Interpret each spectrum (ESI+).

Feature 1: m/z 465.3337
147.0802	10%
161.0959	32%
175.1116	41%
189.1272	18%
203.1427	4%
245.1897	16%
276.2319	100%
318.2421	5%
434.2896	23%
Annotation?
Tentative composition C26H45N2O5+. Another ion of the same compound would help confirm this. Confidence 0.88. Observed at 5.5 min.
Peak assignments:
  m/z 147.0802 C10H11O+
  m/z 161.0959 C11H13O+
  m/z 175.1116 C12H15O+
  m/z 189.1272 C13H17O+
  m/z 245.1897 C17H25O+
  m/z 276.2319 C18H30NO+ loss of C8H15NO4
  m/z 318.2421 C20H32NO2+ loss of C6H13NO3
  m/z 434.2896 C25H40NO5+ loss of CH5N

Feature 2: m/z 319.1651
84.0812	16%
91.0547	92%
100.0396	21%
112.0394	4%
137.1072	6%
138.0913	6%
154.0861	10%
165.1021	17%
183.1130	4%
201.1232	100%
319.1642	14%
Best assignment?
[M+H]+ of C17H22N2O4; best candidate, uncertain: Terragine B, O=C(Cc1ccccc1)N(O)CCCCCN1C(=O)CCC1=O. Confidence 0.64. Observed at 5.5 min.
Possible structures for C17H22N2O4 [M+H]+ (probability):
  Terragine B, O=C(Cc1ccccc1)N(O)CCCCCN1C(=O)CCC1=O: 0.64
  something else: 0.36
Peak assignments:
  m/z 84.0812 C5H10N+
  m/z 91.0547 C7H7+
  m/z 100.0396 C4H6NO2+
  m/z 112.0394 C5H6NO2+
  m/z 137.1072 C8H13N2+ loss of C9H10O4
  m/z 138.0913 C8H12NO+ loss of C9H11NO3
  m/z 154.0861 C8H12NO2+ loss of C9H11NO2
  m/z 165.1021 C9H13N2O+ loss of C8H10O3
  m/z 183.1130 C9H15N2O2+ loss of C8H8O2
  m/z 201.1232 C9H17N2O3+ loss of C8H6O
  m/z 319.1642 precursor

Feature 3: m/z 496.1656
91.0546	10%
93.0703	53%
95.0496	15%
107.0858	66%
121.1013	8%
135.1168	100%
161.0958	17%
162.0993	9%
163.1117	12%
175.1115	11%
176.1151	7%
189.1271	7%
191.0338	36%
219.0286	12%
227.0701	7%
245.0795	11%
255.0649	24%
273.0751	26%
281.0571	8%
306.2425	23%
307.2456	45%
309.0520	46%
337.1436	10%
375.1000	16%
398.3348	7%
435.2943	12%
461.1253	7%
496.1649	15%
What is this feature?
Likely formula C25H28Cl2O5 ([M+NH4]+, ion C25H32Cl2NO5+). Confidence 0.77. Observed at 5.5 min.
Possible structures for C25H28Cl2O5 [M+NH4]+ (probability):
  Napyradiomycin B2, C=C1CCC(Cl)C(C)(C)C1CC12OC(C)(C)C(Cl)C=C1C(=O)c1c(O)cc(O)cc1C2=O: 0.10
  something else: 0.90
Peak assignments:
  m/z 91.0546 C7H7+
  m/z 93.0703 C7H9+
  m/z 95.0496 C6H7O+
  m/z 107.0858 C8H11+
  m/z 121.1013 C9H13+
  m/z 135.1168 C10H15+
  m/z 161.0958 C11H13O+
  m/z 163.1117 C11H15O+
  m/z 175.1115 C12H15O+
  m/z 189.1271 C13H17O+
  m/z 191.0338 C10H7O4+
  m/z 219.0286 C11H7O5+
  m/z 245.0795 C14H13O4+
  m/z 255.0649 C15H11O4+
  m/z 273.0751 C15H13O5+
  m/z 281.0571 C14H14ClO4+
  m/z 307.2456 C23H31+ loss of C2HCl2NO5
  m/z 309.0520 C15H14ClO5+ loss of C10H18ClN
  m/z 375.1000 C20H20ClO5+ loss of C5H12ClN
  m/z 461.1253 C25H27Cl2O4+ loss of H2O + NH3
  m/z 496.1649 precursor

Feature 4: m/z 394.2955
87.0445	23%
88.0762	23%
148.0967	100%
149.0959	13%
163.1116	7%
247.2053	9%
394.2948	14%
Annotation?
Tentative composition C23H40NO4+. Confidence 0.86. Observed at 5.5 min.
Peak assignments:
  m/z 87.0445 C4H7O2+
  m/z 88.0762 C4H10NO+
  m/z 148.0967 C6H14NO3+
  m/z 149.0959 C10H13O+
  m/z 163.1116 C11H15O+
  m/z 247.2053 C17H27O+ loss of C6H13NO3
  m/z 394.2948 precursor

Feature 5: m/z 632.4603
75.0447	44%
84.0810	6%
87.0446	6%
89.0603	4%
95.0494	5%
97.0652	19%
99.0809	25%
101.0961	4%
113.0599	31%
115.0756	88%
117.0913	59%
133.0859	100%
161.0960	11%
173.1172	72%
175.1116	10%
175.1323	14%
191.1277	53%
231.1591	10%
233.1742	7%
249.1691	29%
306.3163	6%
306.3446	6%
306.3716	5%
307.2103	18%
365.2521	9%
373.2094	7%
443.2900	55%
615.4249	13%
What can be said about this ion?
Tentatively CC(O)COC(C)COC(C)COC(COCC(C)OCC(C)OC(C)CO)COCC(C)OCC(C)OC(C)CO or a related isomer (C30H62O12, [M+NH4]+). Confidence 0.50. Observed at 5.5 min.
Peak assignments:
  m/z 75.0447 C3H7O2+
  m/z 87.0446 C4H7O2+
  m/z 89.0603 C4H9O2+
  m/z 95.0494 C6H7O+
  m/z 97.0652 C6H9O+
  m/z 99.0809 C6H11O+
  m/z 101.0961 C6H13O+
  m/z 113.0599 C6H9O2+
  m/z 115.0756 C6H11O2+
  m/z 117.0913 C6H13O2+
  m/z 133.0859 C6H13O3+
  m/z 161.0960 C11H13O+
  m/z 173.1172 C9H17O3+
  m/z 175.1116 C12H15O+
  m/z 175.1323 C9H19O3+
  m/z 191.1277 C9H19O4+
  m/z 231.1591 C12H23O4+
  m/z 233.1742 C12H25O4+
  m/z 249.1691 C12H25O5+
  m/z 306.3163 C21H40N+
  m/z 307.2103 C15H31O6+
  m/z 373.2094 C15H33O10+
  m/z 443.2900 C20H43O10+ loss of C10H23NO2

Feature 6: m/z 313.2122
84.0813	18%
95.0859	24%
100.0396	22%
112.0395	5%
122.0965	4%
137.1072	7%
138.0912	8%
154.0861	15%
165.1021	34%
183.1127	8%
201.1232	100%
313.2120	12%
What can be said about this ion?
Tentative composition C16H29N2O4+. Confidence 0.64. Observed at 5.6 min.
Peak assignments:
  m/z 84.0813 C5H10N+
  m/z 95.0859 C7H11+
  m/z 100.0396 C4H6NO2+
  m/z 112.0395 C5H6NO2+
  m/z 137.1072 C8H13N2+ loss of C8H16O4
  m/z 138.0912 C8H12NO+ loss of C8H17NO3
  m/z 154.0861 C8H12NO2+ loss of C8H17NO2
  m/z 165.1021 C9H13N2O+ loss of C7H16O3
  m/z 183.1127 C9H15N2O2+ loss of C7H14O2
  m/z 201.1232 C9H17N2O3+ loss of C7H12O
  m/z 313.2120 precursor

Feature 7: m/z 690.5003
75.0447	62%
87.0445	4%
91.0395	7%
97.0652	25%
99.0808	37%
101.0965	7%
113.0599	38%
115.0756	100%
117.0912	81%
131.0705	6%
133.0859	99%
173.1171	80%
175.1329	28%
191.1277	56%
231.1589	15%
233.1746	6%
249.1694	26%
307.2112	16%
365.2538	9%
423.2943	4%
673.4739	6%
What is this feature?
Likely formula C33H68O13 ([M+NH4]+, ion C33H72NO13+). Confidence 0.84. Observed at 5.6 min.
Peak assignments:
  m/z 75.0447 C3H7O2+
  m/z 91.0395 C3H7O3+
  m/z 97.0652 C6H9O+
  m/z 99.0808 C6H11O+
  m/z 101.0965 C6H13O+
  m/z 113.0599 C6H9O2+
  m/z 115.0756 C6H11O2+
  m/z 117.0912 C6H13O2+
  m/z 131.0705 C6H11O3+
  m/z 133.0859 C6H13O3+
  m/z 173.1171 C9H17O3+
  m/z 175.1329 C9H19O3+
  m/z 191.1277 C9H19O4+
  m/z 231.1589 C12H23O4+
  m/z 233.1746 C12H25O4+
  m/z 249.1694 C12H25O5+
  m/z 307.2112 C15H31O6+
  m/z 365.2538 C18H37O7+
  m/z 673.4739 C33H69O13+ loss of NH3

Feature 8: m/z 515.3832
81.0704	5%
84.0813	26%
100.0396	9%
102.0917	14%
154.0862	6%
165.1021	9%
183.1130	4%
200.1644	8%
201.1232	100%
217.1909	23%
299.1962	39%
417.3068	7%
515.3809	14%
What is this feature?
Tentative composition C31H51N2O4+. Another ion of the same compound would help confirm this. Confidence 0.56. Observed at 5.6 min.
Peak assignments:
  m/z 81.0704 C6H9+
  m/z 84.0813 C5H10N+
  m/z 100.0396 C4H6NO2+
  m/z 102.0917 C5H12NO+
  m/z 154.0862 C8H12NO2+
  m/z 165.1021 C9H13N2O+
  m/z 183.1130 C9H15N2O2+
  m/z 200.1644 C11H22NO2+
  m/z 201.1232 C9H17N2O3+
  m/z 217.1909 C11H25N2O2+
  m/z 299.1962 C15H27N2O4+
  m/z 515.3809 precursor

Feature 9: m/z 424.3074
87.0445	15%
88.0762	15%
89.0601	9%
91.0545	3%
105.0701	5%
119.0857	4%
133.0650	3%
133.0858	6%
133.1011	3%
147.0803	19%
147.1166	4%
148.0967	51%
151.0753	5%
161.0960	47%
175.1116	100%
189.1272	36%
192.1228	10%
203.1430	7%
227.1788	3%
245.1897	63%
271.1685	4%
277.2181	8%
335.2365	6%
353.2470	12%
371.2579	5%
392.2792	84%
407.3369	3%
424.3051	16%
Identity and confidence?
Tentative composition C24H42NO5+. Likely class: Steroids and steroid derivatives. A better scan would help confirm this. Confidence 0.89. Observed at 5.6 min.
Peak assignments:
  m/z 87.0445 C4H7O2+
  m/z 105.0701 C8H9+
  m/z 119.0857 C9H11+
  m/z 147.0803 C10H11O+
  m/z 147.1166 C11H15+
  m/z 151.0753 C9H11O2+
  m/z 161.0960 C11H13O+
  m/z 175.1116 C12H15O+
  m/z 189.1272 C13H17O+
  m/z 192.1228 C8H18NO4+
  m/z 203.1430 C14H19O+
  m/z 245.1897 C17H25O+ loss of C7H17NO4
  m/z 277.2181 C18H29O2+ loss of C6H13NO3
  m/z 335.2365 C24H31O+ loss of H11NO4
  m/z 353.2470 C24H33O2+ loss of H9NO3
  m/z 371.2579 C24H35O3+ loss of 2 H2O + NH3
  m/z 392.2792 C23H38NO4+ loss of CH4O
  m/z 424.3051 precursor

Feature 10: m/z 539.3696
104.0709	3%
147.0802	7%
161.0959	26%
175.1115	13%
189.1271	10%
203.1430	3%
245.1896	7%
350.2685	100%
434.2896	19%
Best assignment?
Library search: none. Candidate ion formulas, none certain: C29H51N2O7+ (100% of fragment height). Observed at 5.6 min.

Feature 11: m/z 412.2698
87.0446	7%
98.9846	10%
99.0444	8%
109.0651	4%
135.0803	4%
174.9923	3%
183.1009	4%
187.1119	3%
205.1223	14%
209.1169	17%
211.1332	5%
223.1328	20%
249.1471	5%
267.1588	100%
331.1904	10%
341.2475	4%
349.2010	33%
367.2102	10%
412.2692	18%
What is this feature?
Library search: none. Candidate ion formulas, none certain: C22H38NO6+ (89% of fragment height). By mass alone: 87.0446 C4H7O2+. Observed at 5.6 min.

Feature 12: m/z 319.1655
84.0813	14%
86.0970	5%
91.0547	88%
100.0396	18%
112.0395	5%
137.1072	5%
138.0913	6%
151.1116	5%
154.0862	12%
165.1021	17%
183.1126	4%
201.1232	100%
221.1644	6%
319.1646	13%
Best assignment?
[M+H]+ of C17H22N2O4; best candidate, uncertain: Terragine B, O=C(Cc1ccccc1)N(O)CCCCCN1C(=O)CCC1=O. Confidence 0.64. Observed at 5.6 min.
Possible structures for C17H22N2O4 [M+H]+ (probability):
  Terragine B, O=C(Cc1ccccc1)N(O)CCCCCN1C(=O)CCC1=O: 0.64
  something else: 0.36
Peak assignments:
  m/z 84.0813 C5H10N+
  m/z 86.0970 C5H12N+
  m/z 91.0547 C7H7+
  m/z 100.0396 C4H6NO2+
  m/z 112.0395 C5H6NO2+
  m/z 137.1072 C8H13N2+ loss of C9H10O4
  m/z 138.0913 C8H12NO+ loss of C9H11NO3
  m/z 151.1116 C10H15O+ loss of C7H8N2O3
  m/z 154.0862 C8H12NO2+ loss of C9H11NO2
  m/z 165.1021 C9H13N2O+ loss of C8H10O3
  m/z 201.1232 C9H17N2O3+ loss of C8H6O
  m/z 221.1644 C13H21N2O+ loss of C4H2O3
  m/z 319.1646 precursor

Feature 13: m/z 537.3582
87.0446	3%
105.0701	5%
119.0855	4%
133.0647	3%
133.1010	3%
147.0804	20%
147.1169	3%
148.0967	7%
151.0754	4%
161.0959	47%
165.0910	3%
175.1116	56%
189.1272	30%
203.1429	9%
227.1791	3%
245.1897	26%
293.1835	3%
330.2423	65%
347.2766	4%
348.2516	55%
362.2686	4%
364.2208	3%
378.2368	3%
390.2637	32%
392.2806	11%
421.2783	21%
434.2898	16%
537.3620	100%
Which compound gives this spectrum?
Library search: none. Candidate ion formulas, none certain: C26H53N2O7S+ (100% of fragment height). By mass alone: 148.0967 C6H14NO3+, 87.0446 C4H7O2+. Observed at 5.6 min.

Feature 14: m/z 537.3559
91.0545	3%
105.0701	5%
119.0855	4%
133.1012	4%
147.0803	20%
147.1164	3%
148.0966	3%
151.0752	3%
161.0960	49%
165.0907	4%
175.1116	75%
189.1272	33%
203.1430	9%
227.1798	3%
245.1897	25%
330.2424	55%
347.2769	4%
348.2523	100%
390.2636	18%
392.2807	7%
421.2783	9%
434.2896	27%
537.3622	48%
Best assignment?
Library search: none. Candidate ion formulas, none certain: C27H54O8P+ (98% of fragment height). Observed at 5.6 min.

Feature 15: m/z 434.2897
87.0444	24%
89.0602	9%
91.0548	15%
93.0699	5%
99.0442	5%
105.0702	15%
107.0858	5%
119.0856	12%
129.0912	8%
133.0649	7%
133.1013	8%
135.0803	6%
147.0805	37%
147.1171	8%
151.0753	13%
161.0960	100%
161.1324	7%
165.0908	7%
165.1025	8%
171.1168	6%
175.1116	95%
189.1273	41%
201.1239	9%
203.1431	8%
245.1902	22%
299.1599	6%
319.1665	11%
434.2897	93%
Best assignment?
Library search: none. No confident formula. By mass alone: 89.0602 C4H9O2+, 87.0444 C4H7O2+. Observed at 5.6 min.

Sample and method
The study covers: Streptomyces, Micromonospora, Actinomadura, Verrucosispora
Instrument: Q Exactive
Study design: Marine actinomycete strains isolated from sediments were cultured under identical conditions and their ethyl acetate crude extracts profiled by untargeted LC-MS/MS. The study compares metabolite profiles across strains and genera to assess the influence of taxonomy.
Preparation in this study: Strains grown 7 days in medium A1 at 30 C, broth extracted with EtOAc, dissolved in MeOH at 2 mg/mL; Vanquish UHPLC, Kinetex C18 column, Q Exactive positive mode DDA.
Time: 7 days
Material: bacterial culture crude extract
Strain: PTE-009
Method: Q Exactive, C18, positive mode
Extract: ethyl acetate
Medium: medium A1
Title: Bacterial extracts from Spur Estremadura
